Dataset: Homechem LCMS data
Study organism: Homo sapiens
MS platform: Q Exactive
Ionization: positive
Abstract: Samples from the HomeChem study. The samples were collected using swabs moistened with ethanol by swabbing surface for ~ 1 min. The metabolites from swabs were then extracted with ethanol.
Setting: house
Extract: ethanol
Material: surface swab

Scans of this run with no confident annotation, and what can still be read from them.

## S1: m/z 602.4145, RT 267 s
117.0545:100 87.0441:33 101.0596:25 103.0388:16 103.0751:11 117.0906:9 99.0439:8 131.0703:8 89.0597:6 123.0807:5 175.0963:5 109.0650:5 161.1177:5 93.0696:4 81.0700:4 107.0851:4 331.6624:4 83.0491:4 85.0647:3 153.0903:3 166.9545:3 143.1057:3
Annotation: Ranked ion formulas (unconfirmed): C30H62NNaO7P+ 0.17. Fragments with one fitting formula: 131.0703 C6H11O3+, 123.0807 C8H11O+, 117.0906 C6H13O2+, 117.0545 C5H9O3+, 103.0751 C5H11O2+, 103.0388 C4H7O3+, 101.0596 C5H9O2+, 99.0439 C5H7O2+, 89.0597 C4H9O2+, 87.0441 C4H7O2+.

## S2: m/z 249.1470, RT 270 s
249.1472:100[precursor] 231.1376:35 191.1058:27 119.0854:22[C9H11+] 163.1115:20[C11H15O+ loss of C2H7NaO2] 107.0855:20[C8H11+] 173.0969:20 189.1269:19[C13H17O+ loss of H5NaO2] 123.0799:18[C8H11O+] 171.1164:16[C13H15+ loss of H7NaO3] 105.0699:16[C8H9+] 121.0647:16[C8H9O+] 93.0698:15[C7H9+] 145.1008:14[C11H13+] 205.1224:14 109.0647:14[C7H9O+] 147.1162:12[C11H15+] 133.1007:12[C10H13+] 121.1009:12[C9H13+] 99.0439:12[C5H7O2+] 149.0963:12[C10H13O+] 95.0854:12[C7H11+]
Annotation: Ion formula probably C13H22NaO3+. This ion alone may not settle the call.

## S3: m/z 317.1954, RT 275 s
259.1668:100 107.0851:58[C8H11+] 95.0856:57[C7H11+] 159.1168:53[C12H15+] 189.1284:42 125.0960:41[C8H13O+] 173.1329:40[C13H17+] 157.1016:40[C12H13+] 151.1114:38[C10H15O+] 109.1008:37[C8H13+] 93.0697:36[C7H9+] 85.0651:35[C5H9O+] 111.0444:34[C6H7O2+] 133.1016:34[C10H13+] 129.0545:33[C6H9O3+] 145.1004:32[C11H13+] 121.1010:31[C9H13+] 101.0595:30[C5H9O2+] 131.0854:30[C10H11+] 171.1166:27[C13H15+]
Annotation: Ion formula probably C16H29O6+. This scan alone may not settle the call.

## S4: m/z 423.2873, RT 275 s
240.2319:100[C15H30NO+] 423.2844:12[precursor] 95.0854:5[C7H11+] 109.1009:4[C8H13+] 109.0647:4 183.1741:3 125.0958:3 93.0697:3
Annotation: Ion formula probably C20H43N2O5S+. This scan alone may not settle the call.
Candidates for C20H42N2O5S [M+H]+, with the chance of each: CCCCCCCCCCCC(=O)NCCC[N+](C)(C)CC(O)CS(=O)(=O)[O-]: 0.24; CCCCCCCCCCCC(=O)NCCC[N+](C)(C)CC([O-])CS(=O)(=O)O: 0.03; not listed: 0.73

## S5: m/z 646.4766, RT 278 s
103.0752:100[C5H11O2+] 117.0909:43[C6H13O2+] 89.0596:29[C4H9O2+] 161.1172:28[C8H17O3+] 101.0597:27[C5H9O2+] 147.1015:16[C7H15O3+] 175.1326:13[C9H19O3+] 115.0751:13[C6H11O2+] 219.1590:10[C11H23O4+] 99.0438:6[C5H7O2+] 97.0647:6[C6H9O+] 205.1431:6[C10H21O4+] 99.0802:6[C6H11O+] 91.9067:4 107.0852:4[C8H11+] 297.9697:4 277.2011:4 407.0568:4 274.2227:4 95.0490:4 191.1434:3 430.2540:3
Annotation: Likely formula C31H64O12 ([M+NH4]+, ion C31H68NO12+).

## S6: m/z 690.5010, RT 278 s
103.0753:100[C5H11O2+] 89.0596:53[C4H9O2+] 147.1013:36[C7H15O3+] 161.1172:33[C8H17O3+] 101.0596:32[C5H9O2+] 117.0910:28[C6H13O2+] 115.0754:19[C6H11O2+] 133.0855:16[C6H13O3+] 205.1434:14[C10H21O4+] 219.1586:11[C11H23O4+] 87.0440:10[C4H7O2+] 175.1329:9[C9H19O3+] 75.0442:9[C3H7O2+] 263.1852:8[C13H27O5+] 191.1267:7[C9H19O4+] 85.0649:6[C5H9O+] 99.0802:6[C6H11O+] 398.1832:5 97.0646:5[C6H9O+] 129.0164:5 173.1181:5 361.2658:5
Annotation: Likely formula C33H68O13 ([M+NH4]+, ion C33H72NO13+).

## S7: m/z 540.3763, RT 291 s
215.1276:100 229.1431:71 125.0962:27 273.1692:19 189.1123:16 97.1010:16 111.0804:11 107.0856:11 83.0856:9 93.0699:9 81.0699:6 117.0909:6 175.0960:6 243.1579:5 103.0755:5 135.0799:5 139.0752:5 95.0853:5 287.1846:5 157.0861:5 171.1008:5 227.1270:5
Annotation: Fragments with one fitting formula: 125.0962 C8H13O+, 117.0909 C6H13O2+, 111.0804 C7H11O+, 107.0856 C8H11+, 103.0755 C5H11O2+, 97.1010 C7H13+, 93.0699 C7H9+, 83.0856 C6H11+, 81.0699 C6H9+.

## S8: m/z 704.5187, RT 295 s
103.0753:100[C5H11O2+] 117.0909:42[C6H13O2+] 161.1170:27[C8H17O3+] 101.0595:23[C5H9O2+] 89.0596:23[C4H9O2+] 115.0752:13[C6H11O2+] 205.1428:10[C10H21O4+] 147.1012:10[C7H15O3+] 175.1339:8 219.1589:6[C11H23O4+] 81.0698:6[C6H9+] 99.0802:6[C6H11O+] 87.0443:5[C4H7O2+] 452.0932:5 87.0805:4[C5H11O+] 85.0648:4
Annotation: Likely formula C34H70O13 ([M+NH4]+, ion C34H74NO13+). Class: Organooxygen compounds.

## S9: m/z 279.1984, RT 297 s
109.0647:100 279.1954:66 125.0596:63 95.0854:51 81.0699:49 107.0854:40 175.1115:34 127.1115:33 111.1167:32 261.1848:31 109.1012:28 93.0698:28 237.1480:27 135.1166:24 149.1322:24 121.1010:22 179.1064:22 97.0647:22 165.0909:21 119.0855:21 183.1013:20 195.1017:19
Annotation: Ranked ion formulas (unconfirmed): C14H31O3S+ 0.21.

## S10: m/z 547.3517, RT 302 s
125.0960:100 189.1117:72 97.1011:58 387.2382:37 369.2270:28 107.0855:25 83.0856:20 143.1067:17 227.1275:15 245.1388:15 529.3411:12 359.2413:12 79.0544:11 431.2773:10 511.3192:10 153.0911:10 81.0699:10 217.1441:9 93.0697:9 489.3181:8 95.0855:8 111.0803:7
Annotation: Ranked ion formulas (unconfirmed): C27H52N2O7P+ 0.22. Neutral losses: H2O to 529.3411. Fragments with one fitting formula: 153.0911 C9H13O2+, 143.1067 C8H15O2+, 125.0960 C8H13O+, 111.0803 C7H11O+, 107.0855 C8H11+, 97.1011 C7H13+, 95.0855 C7H11+, 93.0697 C7H9+, 83.0856 C6H11+, 81.0699 C6H9+, 79.0544 C6H7+.

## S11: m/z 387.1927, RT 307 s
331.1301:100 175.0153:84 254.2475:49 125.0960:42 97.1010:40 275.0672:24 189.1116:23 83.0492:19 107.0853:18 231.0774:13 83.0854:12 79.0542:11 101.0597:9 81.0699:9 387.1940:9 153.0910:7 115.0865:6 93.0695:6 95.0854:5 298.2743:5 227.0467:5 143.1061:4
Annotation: Ion formula probably C21H27N2O5+.

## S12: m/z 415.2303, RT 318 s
415.2301:100[precursor] 275.1100:35[C10H20NaO7+] 119.0854:16[C9H11+] 357.2244:8[C17H34NaO6+ loss of C2H2O2] 217.1046:1 97.1012:1
Annotation: [M+Na]+ of C19H36O8; best candidate, uncertain: CCCCCCCCC(=O)OCCOCCOCCOCCOCC(=O)O.
Candidates for C19H36O8 [M+Na]+, with the chance of each: CCCCCCCCC(=O)OCCOCCOCCOCCOCC(=O)O: 0.61; not listed: 0.39

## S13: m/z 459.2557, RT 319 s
459.2559:100[precursor] 319.1360:34[C12H24NaO8+] 401.2503:12[C19H38NaO7+ loss of C2H2O2] 261.1315:3[C10H22NaO6+] 107.0849:1[C8H11+] 275.1107:1 301.1240:1
Annotation: Likely CCCCCCCCC(=O)OCCOCCOCCOCCOCCOCC(=O)O (C21H40O9, [M+Na]+). Class: Carboxylic acids and derivatives.
Candidates for C21H40O9 [M+Na]+, with the chance of each: CCCCCCCCC(=O)OCCOCCOCCOCCOCCOCC(=O)O: 0.74; not listed: 0.26

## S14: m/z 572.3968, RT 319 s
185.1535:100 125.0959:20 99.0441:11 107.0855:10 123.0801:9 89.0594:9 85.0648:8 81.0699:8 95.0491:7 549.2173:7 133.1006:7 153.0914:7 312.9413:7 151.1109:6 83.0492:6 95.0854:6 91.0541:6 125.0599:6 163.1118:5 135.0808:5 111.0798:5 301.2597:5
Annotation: Ranked ion formulas (unconfirmed): C31H58NO6S+ 0.11. Fragments with one fitting formula: 163.1118 C11H15O+, 153.0914 C9H13O2+, 135.0808 C9H11O+, 133.1006 C10H13+, 125.0959 C8H13O+, 125.0599 C7H9O2+, 123.0801 C8H11O+, 107.0855 C8H11+, 99.0441 C5H7O2+, 95.0854 C7H11+, 95.0491 C6H7O+, 91.0541 C7H7+, 89.0594 C4H9O2+, 85.0648 C5H9O+, 83.0492 C5H7O+, 81.0699 C6H9+.

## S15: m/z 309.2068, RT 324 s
291.1951:100[C18H27O3+ loss of H2O] 123.0804:44[C8H11O+] 99.0803:36[C6H11O+] 95.0855:33[C7H11+] 273.1852:32[C18H25O2+ loss of 2 H2O] 193.1220:27[C12H17O2+] 81.0701:24[C6H9+] 151.1116:23[C10H15O+] 93.0700:18[C7H9+] 309.2052:16[precursor] 179.1065:16[C11H15O2+] 175.1113:16[C12H15O+] 125.0959:15[C8H13O+] 107.0855:15[C8H11+] 147.1167:14[C11H15+] 105.0697:14[C8H9+] 111.0803:14[C7H11O+] 145.1008:13[C11H13+] 133.1009:13[C10H13+] 151.0752:12[C9H11O2+] 131.0854:12[C10H11+] 149.0959:11[C10H13O+]
Annotation: A weak lead: FA 18:4;O2, C18H28O4, [M+H]+.
